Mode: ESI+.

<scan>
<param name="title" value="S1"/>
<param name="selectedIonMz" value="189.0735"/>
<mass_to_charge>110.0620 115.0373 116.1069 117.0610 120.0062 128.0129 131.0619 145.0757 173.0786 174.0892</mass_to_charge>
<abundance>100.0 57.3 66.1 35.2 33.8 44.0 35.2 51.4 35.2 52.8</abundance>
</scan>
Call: Formula: undetermined. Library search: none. tR 50 s. Energy setting: 15.

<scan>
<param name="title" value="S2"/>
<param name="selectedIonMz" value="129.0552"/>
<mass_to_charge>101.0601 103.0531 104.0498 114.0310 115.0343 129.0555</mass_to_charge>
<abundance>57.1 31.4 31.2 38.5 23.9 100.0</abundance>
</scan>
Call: Losses from the precursor: CO to 101.0601. Best ion formula, uncertain: C6H9O3+. Estimated probability 0.68. tR 80 s. Energy setting: 15.

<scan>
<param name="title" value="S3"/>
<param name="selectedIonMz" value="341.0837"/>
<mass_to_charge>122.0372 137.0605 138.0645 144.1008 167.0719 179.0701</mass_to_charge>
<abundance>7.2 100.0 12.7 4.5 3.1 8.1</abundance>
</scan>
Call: Formula candidates: C11H21N2O6S2+ (92% of fragment height). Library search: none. tR 131 s. Energy setting: 15.

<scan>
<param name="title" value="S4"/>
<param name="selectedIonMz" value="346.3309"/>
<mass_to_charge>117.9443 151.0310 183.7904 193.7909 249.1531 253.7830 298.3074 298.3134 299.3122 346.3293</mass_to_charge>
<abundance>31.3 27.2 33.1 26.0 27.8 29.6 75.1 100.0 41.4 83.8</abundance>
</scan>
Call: Best ion formula, uncertain: C20H44NO3+. Much of the strong signal is not assigned to this ion. tR 487 s. Energy setting: 15.

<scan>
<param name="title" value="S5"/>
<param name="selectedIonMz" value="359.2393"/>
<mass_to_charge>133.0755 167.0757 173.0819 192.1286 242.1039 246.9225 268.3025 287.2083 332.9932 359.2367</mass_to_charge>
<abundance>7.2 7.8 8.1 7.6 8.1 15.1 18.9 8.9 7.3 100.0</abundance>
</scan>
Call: Formula: undetermined. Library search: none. tR 713 s. Energy setting: 15.

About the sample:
MS platform: Waters SYNAPT G2-S
